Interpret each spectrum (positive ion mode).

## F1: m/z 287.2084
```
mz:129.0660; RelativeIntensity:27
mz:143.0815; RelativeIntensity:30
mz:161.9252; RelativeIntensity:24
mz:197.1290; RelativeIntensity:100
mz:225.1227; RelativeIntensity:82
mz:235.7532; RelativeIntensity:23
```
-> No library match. No formula scored well. By mass alone: 143.0815 C6H11N2O2+, 129.0660 C5H9N2O2+. Observed at 170 s. Collision energy 30.

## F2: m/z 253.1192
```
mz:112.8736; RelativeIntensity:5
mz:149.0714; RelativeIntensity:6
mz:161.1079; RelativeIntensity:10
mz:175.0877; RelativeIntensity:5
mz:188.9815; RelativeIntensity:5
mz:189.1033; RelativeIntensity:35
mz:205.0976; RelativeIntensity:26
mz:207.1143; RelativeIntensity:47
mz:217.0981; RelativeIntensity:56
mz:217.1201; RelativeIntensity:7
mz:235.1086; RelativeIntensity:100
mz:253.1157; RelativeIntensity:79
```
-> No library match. No formula scored well. Losses from the precursor: H2O to 235.1086, 2 H2O to 217.0981, CH2O2 to 207.1143, CH2O2 + H2O to 189.1033. By mass alone: 161.1079 C10H13N2+. Observed at 180 s. Collision energy 30.

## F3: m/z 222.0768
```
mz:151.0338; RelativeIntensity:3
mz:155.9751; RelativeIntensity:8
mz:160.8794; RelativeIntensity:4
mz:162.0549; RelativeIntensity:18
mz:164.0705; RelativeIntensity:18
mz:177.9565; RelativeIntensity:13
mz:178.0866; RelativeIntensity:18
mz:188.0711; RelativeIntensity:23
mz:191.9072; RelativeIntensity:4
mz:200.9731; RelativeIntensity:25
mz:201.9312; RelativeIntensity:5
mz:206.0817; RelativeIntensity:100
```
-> Ion formula probably C11H12NO4+. Observed at 190 s. Collision energy 30.

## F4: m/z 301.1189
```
mz:70.0653; RelativeIntensity:4
mz:86.0964; RelativeIntensity:7
mz:116.0709; RelativeIntensity:44; annotation:C5H10NO2+ loss of C11H7NO2
mz:158.1178; RelativeIntensity:13
mz:226.0740; RelativeIntensity:6
mz:227.0817; RelativeIntensity:6; annotation:C13H11N2O2+ loss of C3H6O2
mz:227.1181; RelativeIntensity:14; annotation:C14H15N2O+ loss of C2H2O3
mz:229.0981; RelativeIntensity:5; annotation:C13H13N2O2+ loss of C3H4O2
mz:240.0885; RelativeIntensity:7
mz:240.2327; RelativeIntensity:9
mz:241.0978; RelativeIntensity:31; annotation:C14H13N2O2+ loss of C2H4O2
mz:255.1135; RelativeIntensity:100; annotation:C15H15N2O2+ loss of CH2O2
mz:266.0648; RelativeIntensity:4
mz:283.1084; RelativeIntensity:34; annotation:C16H15N2O3+ loss of H2O
mz:301.1202; RelativeIntensity:26; annotation:precursor
```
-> Likely formula C16H16N2O4 ([M+H]+, ion C16H17N2O4+). The spectrum may be mixed. Observed at 211 s. Collision energy 30.
Structure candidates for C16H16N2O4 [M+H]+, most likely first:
5% C=CC1=C(C)C(=CC2=C(C)C(=CCC(=O)O)C(=O)N2)NC1=O (in silico)
5% C=CC1=C(C)C(=O)NC1=CC1=C(C)C(=CCC(=O)O)C(=O)N1 (in silico)
90% other

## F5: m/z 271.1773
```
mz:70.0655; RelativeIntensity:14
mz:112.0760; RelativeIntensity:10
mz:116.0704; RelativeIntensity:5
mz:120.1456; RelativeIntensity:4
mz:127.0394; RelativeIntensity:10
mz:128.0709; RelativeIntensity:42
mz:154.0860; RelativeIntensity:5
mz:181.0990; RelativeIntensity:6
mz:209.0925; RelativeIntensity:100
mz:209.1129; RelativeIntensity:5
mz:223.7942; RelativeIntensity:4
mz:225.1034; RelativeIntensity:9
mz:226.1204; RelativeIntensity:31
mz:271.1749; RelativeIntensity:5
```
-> Ion formula probably C12H23N4O3+. The call may need more than this one scan. Observed at 214 s. Collision energy 30.

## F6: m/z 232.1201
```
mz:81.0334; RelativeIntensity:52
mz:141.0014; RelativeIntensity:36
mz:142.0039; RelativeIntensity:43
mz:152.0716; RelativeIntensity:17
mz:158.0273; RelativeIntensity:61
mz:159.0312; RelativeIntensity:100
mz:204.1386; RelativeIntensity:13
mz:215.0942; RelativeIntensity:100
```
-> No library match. No formula scored well. Losses from the precursor: NH3 to 215.0942. By mass alone: 81.0334 C5H5O+. Observed at 216 s. Collision energy 30.

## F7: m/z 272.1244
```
mz:70.0654; RelativeIntensity:3
mz:84.0446; RelativeIntensity:74; annotation:C4H6NO+ loss of C7H12N2O4
mz:86.0966; RelativeIntensity:2
mz:116.0704; RelativeIntensity:3
mz:126.0663; RelativeIntensity:4; annotation:C5H8N3O+ loss of C6H10O4
mz:129.0555; RelativeIntensity:3
mz:129.0660; RelativeIntensity:9; annotation:C5H9N2O2+ loss of C6H9NO3
mz:144.0659; RelativeIntensity:100; annotation:C6H10NO3+ loss of C5H8N2O2
mz:161.0923; RelativeIntensity:4
mz:180.0097; RelativeIntensity:3
mz:197.8109; RelativeIntensity:9
mz:197.8295; RelativeIntensity:3
mz:223.0716; RelativeIntensity:2
mz:240.0993; RelativeIntensity:2
mz:255.0982; RelativeIntensity:44; annotation:C11H15N2O5+ loss of NH3
mz:272.1280; RelativeIntensity:38; annotation:precursor
```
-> [M+H]+ of C11H17N3O5; a weak lead is COC(=O)C(CCC(N)=O)NC(=O)C1CCC(=O)N1 or something close to it. Likely class: Carboxylic acids and derivatives. Observed at 238 s. Collision energy 30.
Structure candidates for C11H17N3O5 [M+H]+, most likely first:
57% COC(=O)C(CCC(N)=O)NC(=O)C1CCC(=O)N1
43% other

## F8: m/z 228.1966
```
mz:55.0546; RelativeIntensity:16; annotation:C4H7+ loss of C9H19NO2
mz:67.0546; RelativeIntensity:29; annotation:C5H7+ loss of C8H19NO2
mz:69.0702; RelativeIntensity:19; annotation:C5H9+ loss of C8H17NO2
mz:70.0653; RelativeIntensity:32; annotation:C4H8N+ loss of C9H18O2
mz:71.0493; RelativeIntensity:9; annotation:C4H7O+ loss of C9H19NO
mz:71.0687; RelativeIntensity:15
mz:81.0702; RelativeIntensity:52; annotation:C6H9+ loss of C7H17NO2
mz:83.0858; RelativeIntensity:55; annotation:C6H11+ loss of C7H15NO2
mz:84.0448; RelativeIntensity:7; annotation:C4H6NO+ loss of C9H20O
mz:85.0648; RelativeIntensity:5; annotation:C5H9O+ loss of C8H17NO
mz:91.0547; RelativeIntensity:5; annotation:C7H7+ loss of C6H19NO2
mz:93.0699; RelativeIntensity:6; annotation:C7H9+ loss of C6H17NO2
mz:95.0858; RelativeIntensity:100; annotation:C7H11+ loss of C6H15NO2
mz:97.0651; RelativeIntensity:8; annotation:C6H9O+ loss of C7H17NO
mz:97.1014; RelativeIntensity:39; annotation:C7H13+ loss of C6H13NO2
mz:109.1015; RelativeIntensity:68; annotation:C8H13+ loss of C5H13NO2
mz:111.0809; RelativeIntensity:16; annotation:C7H11O+ loss of C6H15NO
mz:111.1172; RelativeIntensity:7; annotation:C8H15+ loss of C5H11NO2
mz:119.0854; RelativeIntensity:8; annotation:C9H11+ loss of C4H15NO2
mz:123.0806; RelativeIntensity:4; annotation:C8H11O+ loss of C5H15NO
mz:123.1176; RelativeIntensity:5; annotation:C9H15+ loss of C4H11NO2
mz:125.0972; RelativeIntensity:5; annotation:C8H13O+ loss of C5H13NO
mz:133.1015; RelativeIntensity:19; annotation:C10H13+ loss of C3H13NO2
mz:137.0960; RelativeIntensity:7
mz:141.0011; RelativeIntensity:16
mz:147.1179; RelativeIntensity:9; annotation:C11H15+ loss of C2H11NO2
mz:149.1333; RelativeIntensity:5; annotation:C11H17+ loss of C2H9NO2
mz:151.1483; RelativeIntensity:16; annotation:C11H19+ loss of C2H7NO2
mz:170.0277; RelativeIntensity:9
mz:172.0436; RelativeIntensity:5
mz:175.1487; RelativeIntensity:85; annotation:C13H19+ loss of 2 H2O + NH3
mz:182.1009; RelativeIntensity:24
mz:193.1593; RelativeIntensity:41; annotation:C13H21O+ loss of H2O + NH3
mz:210.0959; RelativeIntensity:78
mz:211.1700; RelativeIntensity:18; annotation:C13H23O2+ loss of NH3
mz:228.1971; RelativeIntensity:18; annotation:precursor
```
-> [M+H]+ of C13H25NO2; a weak lead is 13-aminotridec-8-enoic acid, NCCCCC=CCCCCCCC(=O)O or something close to it. Likely class: Fatty Acyls. Observed at 241 s. Collision energy 30.
Structure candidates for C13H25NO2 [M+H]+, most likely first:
63% 13-aminotridec-8-enoic acid, NCCCCC=CCCCCCCC(=O)O
37% other

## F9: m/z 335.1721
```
mz:70.0653; RelativeIntensity:100; annotation:C4H8N+
mz:112.0872; RelativeIntensity:58; annotation:C5H10N3+
mz:207.0652; RelativeIntensity:4
mz:335.1720; RelativeIntensity:20; annotation:precursor
```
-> Ion formula probably C16H23N4O4+. Observed at 303 s. Collision energy 30.

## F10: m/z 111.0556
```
mz:70.0654; RelativeIntensity:14
mz:82.0528; RelativeIntensity:26
mz:83.0606; RelativeIntensity:46; annotation:C4H7N2+ loss of CO
mz:111.0556; RelativeIntensity:100; annotation:precursor
```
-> [M+H]+ of C5H6N2O; best candidate, uncertain: Imidazole-4-acetaldehyde, O=CCc1c[nH]cn1. Likely class: Azoles. Observed at 316 s. Collision energy 30.
Structure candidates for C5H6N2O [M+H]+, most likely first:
69% Imidazole-4-acetaldehyde, O=CCc1c[nH]cn1
31% other

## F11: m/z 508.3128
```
mz:59.0607; RelativeIntensity:25
mz:67.0545; RelativeIntensity:10; annotation:C5H7+
mz:69.0700; RelativeIntensity:3
mz:71.0857; RelativeIntensity:4
mz:81.0702; RelativeIntensity:16; annotation:C6H9+
mz:85.1015; RelativeIntensity:4
mz:95.0858; RelativeIntensity:17; annotation:C7H11+
mz:99.0808; RelativeIntensity:10; annotation:C6H11O+
mz:109.1014; RelativeIntensity:7; annotation:C8H13+
mz:113.0963; RelativeIntensity:14; annotation:C7H13O+
mz:121.1015; RelativeIntensity:3
mz:123.1169; RelativeIntensity:4
mz:131.1070; RelativeIntensity:2
mz:135.1165; RelativeIntensity:3
mz:137.1323; RelativeIntensity:3
mz:141.0188; RelativeIntensity:10; annotation:C6H5O4+
mz:147.1173; RelativeIntensity:4
mz:149.1329; RelativeIntensity:4; annotation:C11H17+
mz:151.1495; RelativeIntensity:3
mz:166.8456; RelativeIntensity:2
mz:173.1325; RelativeIntensity:3
mz:195.1373; RelativeIntensity:2
mz:198.0428; RelativeIntensity:8
mz:243.2108; RelativeIntensity:4; annotation:C18H27+
mz:261.2218; RelativeIntensity:10; annotation:C18H29O+
mz:279.2326; RelativeIntensity:100; annotation:C18H31O2+
mz:279.2675; RelativeIntensity:3
mz:297.2432; RelativeIntensity:23; annotation:C18H33O3+
mz:315.2528; RelativeIntensity:4
mz:437.2543; RelativeIntensity:10; annotation:C24H37O7+ loss of H9NO3
```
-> Likely formula C24H42O10 ([M+NH4]+, ion C24H46NO10+). Likely class: Fatty Acyls. This scan alone may not settle the call. Observed at 359 s. Collision energy 30.
Structure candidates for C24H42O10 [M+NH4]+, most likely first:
7% 12-O-Glucuronoside-13-hydroxyoctadec-9Z-enoate, CCCCCC(OC1OC(C(=O)O)C(O)C(O)C1O)C(O)CC=CCCCCCCCC(=O)O
6% 9-Hydroxy-10-O-glucuronoside-12Z-octadecenoate, CCCCCC=CCC(OC1OC(C(=O)O)C(O)C(O)C1O)C(O)CCCCCCCC(=O)O
4% 12-Hydroxy-13-O-glucuronoside-octadec-9Z-enoate, CCCCCC(O)C(CC=CCCCCCCCC(=O)O)OC1OC(C(=O)O)C(O)C(O)C1O
3% 10-Hydroxy-octadec-12Z-enoate-9-glucuronide, CCCCCC=CCC(O)C(CCCCCCCC(=O)O)OC1OC(C(=O)O)C(O)C(O)C1O
80% other

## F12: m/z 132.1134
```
mz:55.0547; RelativeIntensity:19; annotation:C4H7+ loss of CH7N3O
mz:60.0560; RelativeIntensity:26
mz:73.0649; RelativeIntensity:38; annotation:C4H9O+ loss of CH5N3
mz:80.9409; RelativeIntensity:2
mz:90.0915; RelativeIntensity:34; annotation:C4H12NO+ loss of CH2N2
mz:132.1135; RelativeIntensity:100; annotation:precursor
```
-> Likely formula C5H13N3O ([M+H]+, ion C5H14N3O+). Likely class: Organonitrogen compounds. Observed at 376 s. Collision energy 30.
Structure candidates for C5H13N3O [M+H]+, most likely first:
27% 4-Guanidino-1-butanol, N=C(N)NCCCCO
5% 2-(3-methoxypropyl)guanidine, COCCCN=C(N)N
68% other

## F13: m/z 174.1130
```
mz:70.0653; RelativeIntensity:11; annotation:C4H8N+ loss of C4H8O3
mz:110.0966; RelativeIntensity:8; annotation:C7H12N+ loss of CH2O2 + H2O
mz:128.1073; RelativeIntensity:75; annotation:C7H14NO+ loss of CH2O2
mz:156.1022; RelativeIntensity:31; annotation:C8H14NO2+ loss of H2O
mz:174.1129; RelativeIntensity:100; annotation:precursor
```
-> Likely formula C8H15NO3 ([M+H]+, ion C8H16NO3+). Likely class: Carboxylic acids and derivatives. Observed at 409 s. Collision energy 30.

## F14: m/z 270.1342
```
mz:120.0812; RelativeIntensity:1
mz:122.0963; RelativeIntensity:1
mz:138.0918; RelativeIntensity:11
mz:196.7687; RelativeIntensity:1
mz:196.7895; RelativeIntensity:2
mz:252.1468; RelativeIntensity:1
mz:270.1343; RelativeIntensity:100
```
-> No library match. Candidate ion formulas, none certain: C13H20NO5+ (63% of fragment height). If right, neutral C13H19NO5, [M+H]+. If C13H20NO5+: fragments: 138.0918 C8H12NO+, 122.0963 C8H12N+, 120.0812 C8H10N+. Losses from the precursor: C5H8O4 to 138.0918. Observed at 421 s. Collision energy 30.

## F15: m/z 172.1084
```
mz:70.0654; RelativeIntensity:100; annotation:C4H8N+ loss of C3H6N2O2
mz:127.0870; RelativeIntensity:5; annotation:C6H11N2O+ loss of CH3NO
mz:155.0822; RelativeIntensity:9; annotation:C7H11N2O2+ loss of NH3
mz:172.1089; RelativeIntensity:20; annotation:precursor
```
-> Likely formula C7H13N3O2 ([M+H]+, ion C7H14N3O2+). Observed at 449 s. Collision energy 30.
Structure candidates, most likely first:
12% Cyclo-prolylglycine, O=C1NCC(=O)N2CCCC12 as [M+NH4]+
11% N-(2-amino-2-oxoethyl)pyrrolidine-2-carboxamide, NC(=O)CNC(=O)C1CCCN1 as [M+H]+
4% 8-amino-[1,4]diazonane-2,5-dione, NC1CCCNC(=O)CNC1=O as [M+H]+
73% other

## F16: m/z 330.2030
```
mz:70.0654; RelativeIntensity:70; annotation:C4H8N+
mz:86.0968; RelativeIntensity:20; annotation:C5H12N+
mz:101.0712; RelativeIntensity:2
mz:116.0711; RelativeIntensity:30; annotation:C5H10NO2+
mz:126.0560; RelativeIntensity:3
mz:183.1498; RelativeIntensity:16; annotation:C10H19N2O+ loss of C5H9NO4
mz:187.1444; RelativeIntensity:22; annotation:C9H19N2O2+ loss of C6H9NO3
mz:198.1009; RelativeIntensity:8
mz:199.1080; RelativeIntensity:3
mz:211.1447; RelativeIntensity:20; annotation:C11H19N2O2+ loss of C4H9NO3
mz:215.1401; RelativeIntensity:9; annotation:C10H19N2O3+ loss of C5H9NO2
mz:217.1190; RelativeIntensity:100; annotation:C9H17N2O4+ loss of C6H11NO
mz:217.1429; RelativeIntensity:3
mz:243.1349; RelativeIntensity:3
mz:304.1831; RelativeIntensity:2
mz:330.2039; RelativeIntensity:33; annotation:precursor
```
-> [M+H]+ of C15H27N3O5; a weak lead is Ile-Pro-Thr, CCC(C)C(N)C(=O)N1CCCC1C(=O)NC(C(=O)O)C(C)O or something close to it. Likely class: Carboxylic acids and derivatives. Observed at 465 s. Collision energy 30.
Structure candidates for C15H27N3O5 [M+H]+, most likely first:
59% Ile-Pro-Thr, CCC(C)C(N)C(=O)N1CCCC1C(=O)NC(C(=O)O)C(C)O
12% Leu-Pro-Thr, CC(C)CC(N)C(=O)N1CCCC1C(=O)NC(C(=O)O)C(C)O
29% other

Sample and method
Organism: Homo sapiens
Mass spectrometer: Thermo Q Exactive Plus Orbitrap
Time: time point 13
Material: jejunum lumen supernatant
Method: HILIC, positive mode
Run details: factor: Time point 13
Study: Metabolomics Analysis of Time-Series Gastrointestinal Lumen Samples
